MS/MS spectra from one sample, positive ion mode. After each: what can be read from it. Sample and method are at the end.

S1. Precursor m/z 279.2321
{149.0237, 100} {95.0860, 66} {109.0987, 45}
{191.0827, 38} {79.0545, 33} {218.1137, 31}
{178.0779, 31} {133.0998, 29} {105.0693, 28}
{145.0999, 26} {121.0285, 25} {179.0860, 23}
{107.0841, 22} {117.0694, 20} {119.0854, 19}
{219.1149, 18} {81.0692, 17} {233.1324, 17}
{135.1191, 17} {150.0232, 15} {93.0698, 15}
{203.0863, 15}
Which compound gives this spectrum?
Ion formula C18H31O2+; adduct and structure open. Some main peaks are unassigned, so the spectrum may be mixed. It comes off at 461 s.

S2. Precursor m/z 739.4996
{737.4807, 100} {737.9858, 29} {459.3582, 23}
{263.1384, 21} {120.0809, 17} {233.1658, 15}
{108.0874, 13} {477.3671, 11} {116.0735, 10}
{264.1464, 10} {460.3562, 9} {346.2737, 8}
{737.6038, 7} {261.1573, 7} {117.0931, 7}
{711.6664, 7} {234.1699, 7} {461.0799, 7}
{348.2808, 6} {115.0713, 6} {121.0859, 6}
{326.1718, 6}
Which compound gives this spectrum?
Fragments with one fitting formula: 120.0809 C8H10N+. No confident formula. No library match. It comes off at 471 s.

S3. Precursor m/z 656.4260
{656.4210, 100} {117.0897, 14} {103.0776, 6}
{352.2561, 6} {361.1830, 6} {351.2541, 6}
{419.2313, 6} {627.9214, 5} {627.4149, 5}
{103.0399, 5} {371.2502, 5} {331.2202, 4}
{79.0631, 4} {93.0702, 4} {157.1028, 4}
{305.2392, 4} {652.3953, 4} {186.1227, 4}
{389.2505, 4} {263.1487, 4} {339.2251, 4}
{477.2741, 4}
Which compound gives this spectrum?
Fragments with one fitting formula: 93.0702 C7H9+. No confident formula. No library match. It comes off at 474 s.

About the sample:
Sample origin: Mus musculus
Instrument: maXis
Time: day after treatment: d12
Treatment: drinking water only (control)
Treatment stage: Post-treatment
Material: feces
Method: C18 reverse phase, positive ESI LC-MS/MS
Keywords: Metabolomics
Accession: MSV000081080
